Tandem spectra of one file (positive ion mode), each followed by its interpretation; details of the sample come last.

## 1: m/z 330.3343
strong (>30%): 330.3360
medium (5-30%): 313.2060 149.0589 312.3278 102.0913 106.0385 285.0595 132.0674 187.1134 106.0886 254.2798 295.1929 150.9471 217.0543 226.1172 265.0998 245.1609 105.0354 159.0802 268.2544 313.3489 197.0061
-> Ion formula C20H44NO2+; adduct and structure open. A better scan would help confirm this. Elutes at 381 s.

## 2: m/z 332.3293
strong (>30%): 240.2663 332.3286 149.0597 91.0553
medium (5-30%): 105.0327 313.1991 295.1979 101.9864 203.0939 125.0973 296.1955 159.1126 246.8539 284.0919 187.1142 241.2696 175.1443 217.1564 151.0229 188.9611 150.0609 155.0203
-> Ion formula C23H42N+; adduct and structure open. A better scan would help confirm this. Elutes at 404 s.

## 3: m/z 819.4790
strong (>30%): 421.2316 [C18H39NaO7P+]
medium (5-30%): 422.2357 321.1431 [C12H27NaO6P+]
weak (<5%): 221.0536
-> Tentative composition C36H78NaO14P2+. Confidence 0.82. Elutes at 400 s.

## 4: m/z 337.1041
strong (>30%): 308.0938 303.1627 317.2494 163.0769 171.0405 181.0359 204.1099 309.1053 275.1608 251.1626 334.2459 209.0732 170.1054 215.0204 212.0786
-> Tentative composition C18H18NaO5+. Possibly formed in the source. Elutes at 341 s.

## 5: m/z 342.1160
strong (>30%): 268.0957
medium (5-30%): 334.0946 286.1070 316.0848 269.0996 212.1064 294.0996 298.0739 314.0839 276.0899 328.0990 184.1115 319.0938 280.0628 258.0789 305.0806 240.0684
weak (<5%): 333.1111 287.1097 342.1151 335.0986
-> Tentative formulas, best first: C19H20NO3S+ 0.10. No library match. Elutes at 333 s.

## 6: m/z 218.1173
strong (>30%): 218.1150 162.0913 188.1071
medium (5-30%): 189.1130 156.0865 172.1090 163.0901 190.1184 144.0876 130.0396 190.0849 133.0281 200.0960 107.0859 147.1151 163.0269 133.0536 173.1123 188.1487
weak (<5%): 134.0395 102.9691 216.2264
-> Precursor loses CH2O to 188.1071. By mass alone: 107.0859 C8H11+. Tentative formulas, best first: C13H16NO2+ 0.47. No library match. Elutes at 336 s.

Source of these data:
Instrument: impact
Run type: standard
Method: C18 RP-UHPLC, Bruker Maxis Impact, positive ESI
Material: standard mix (sulfamethazine, sulfadimethoxine)
Data set: SEED Grants - Intestinal FXR agonism protects against colon cancer via secondary metabolites communication
Keywords: SEED Grants, Mouse, GNPS, Metabolomics
